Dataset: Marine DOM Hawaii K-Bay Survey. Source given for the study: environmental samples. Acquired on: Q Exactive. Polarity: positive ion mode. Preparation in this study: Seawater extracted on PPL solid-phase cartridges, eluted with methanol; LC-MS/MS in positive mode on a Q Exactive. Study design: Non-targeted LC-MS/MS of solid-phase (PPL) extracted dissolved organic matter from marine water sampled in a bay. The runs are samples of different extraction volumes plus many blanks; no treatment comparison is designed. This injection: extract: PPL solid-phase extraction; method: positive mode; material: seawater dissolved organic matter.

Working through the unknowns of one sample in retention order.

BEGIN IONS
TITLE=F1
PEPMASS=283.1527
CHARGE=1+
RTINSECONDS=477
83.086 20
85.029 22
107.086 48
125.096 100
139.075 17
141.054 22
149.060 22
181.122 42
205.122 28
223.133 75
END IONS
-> Low-mass fragments fit 107.086 C8H11+, 85.029 C4H5O2+, 83.086 C6H11+. No confident formula. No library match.

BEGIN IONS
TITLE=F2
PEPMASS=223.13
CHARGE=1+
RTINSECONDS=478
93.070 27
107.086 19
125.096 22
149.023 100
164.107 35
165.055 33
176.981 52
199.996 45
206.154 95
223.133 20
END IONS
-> No confident formula. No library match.

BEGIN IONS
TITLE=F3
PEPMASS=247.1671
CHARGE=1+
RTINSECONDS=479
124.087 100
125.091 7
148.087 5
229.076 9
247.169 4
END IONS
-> Possibly a dimer of the ion at 124.087. No confident formula. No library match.

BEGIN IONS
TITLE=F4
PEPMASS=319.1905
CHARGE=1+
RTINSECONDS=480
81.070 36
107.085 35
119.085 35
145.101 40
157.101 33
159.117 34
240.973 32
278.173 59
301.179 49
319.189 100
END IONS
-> Low-mass fragments fit 159.117 C12H15+, 157.101 C12H13+, 145.101 C11H13+, 119.085 C9H11+, 107.085 C8H11+, 81.070 C6H9+. No confident formula. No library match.

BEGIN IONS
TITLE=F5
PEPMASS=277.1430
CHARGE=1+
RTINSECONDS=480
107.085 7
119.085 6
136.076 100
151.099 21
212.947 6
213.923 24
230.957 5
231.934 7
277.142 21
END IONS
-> Low-mass fragments fit 119.085 C9H11+, 107.085 C8H11+. No confident formula. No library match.

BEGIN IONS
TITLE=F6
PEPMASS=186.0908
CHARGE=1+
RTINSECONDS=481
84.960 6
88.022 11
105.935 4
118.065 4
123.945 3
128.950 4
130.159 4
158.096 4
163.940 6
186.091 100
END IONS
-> Low-mass fragments fit 158.096 C11H12N+, 118.065 C8H8N+. No confident formula. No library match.

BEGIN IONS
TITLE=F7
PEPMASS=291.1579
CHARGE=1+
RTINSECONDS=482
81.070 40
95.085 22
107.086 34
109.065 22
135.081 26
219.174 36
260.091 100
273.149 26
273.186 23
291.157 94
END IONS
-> Low-mass fragments fit 107.086 C8H11+, 95.085 C7H11+, 81.070 C6H9+. No confident formula. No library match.

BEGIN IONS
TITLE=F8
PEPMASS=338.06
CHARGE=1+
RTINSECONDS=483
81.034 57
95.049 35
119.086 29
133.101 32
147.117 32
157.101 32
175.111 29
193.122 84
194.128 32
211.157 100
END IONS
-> Low-mass fragments fit 133.101 C10H13+, 119.086 C9H11+. No confident formula. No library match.

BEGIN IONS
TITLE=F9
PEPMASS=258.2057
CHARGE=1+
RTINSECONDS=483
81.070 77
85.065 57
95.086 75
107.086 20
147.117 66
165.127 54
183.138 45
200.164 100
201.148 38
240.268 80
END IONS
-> Low-mass fragments fit 95.086 C7H11+, 81.070 C6H9+. No confident formula. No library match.

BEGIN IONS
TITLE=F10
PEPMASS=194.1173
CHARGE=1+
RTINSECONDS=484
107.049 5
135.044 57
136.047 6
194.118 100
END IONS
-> No confident formula. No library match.

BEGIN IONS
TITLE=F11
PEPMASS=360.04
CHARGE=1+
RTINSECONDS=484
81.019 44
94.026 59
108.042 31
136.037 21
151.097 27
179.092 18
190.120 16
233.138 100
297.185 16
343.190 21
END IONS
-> No confident formula. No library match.

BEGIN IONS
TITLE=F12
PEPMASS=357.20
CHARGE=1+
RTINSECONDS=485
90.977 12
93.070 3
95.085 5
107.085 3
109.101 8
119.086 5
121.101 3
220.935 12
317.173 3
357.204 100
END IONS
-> Low-mass fragments fit 121.101 C9H13+, 119.086 C9H11+, 109.101 C8H13+, 107.085 C8H11+, 95.085 C7H11+, 93.070 C7H9+. No confident formula. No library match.

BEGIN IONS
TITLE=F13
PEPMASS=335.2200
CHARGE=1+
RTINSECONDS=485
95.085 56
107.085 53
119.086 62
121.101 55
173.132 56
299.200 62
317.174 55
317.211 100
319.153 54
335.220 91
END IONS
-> Low-mass fragments fit 173.132 C13H17+, 121.101 C9H13+, 119.086 C9H11+, 107.085 C8H11+, 95.085 C7H11+. No confident formula. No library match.

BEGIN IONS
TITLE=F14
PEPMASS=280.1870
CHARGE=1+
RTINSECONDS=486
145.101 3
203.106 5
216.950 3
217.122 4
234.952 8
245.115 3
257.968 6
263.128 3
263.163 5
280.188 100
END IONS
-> No confident formula. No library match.

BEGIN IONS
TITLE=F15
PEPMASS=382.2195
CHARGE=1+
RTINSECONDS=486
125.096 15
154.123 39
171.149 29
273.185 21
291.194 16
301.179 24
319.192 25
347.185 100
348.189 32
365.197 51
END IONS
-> No confident formula. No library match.
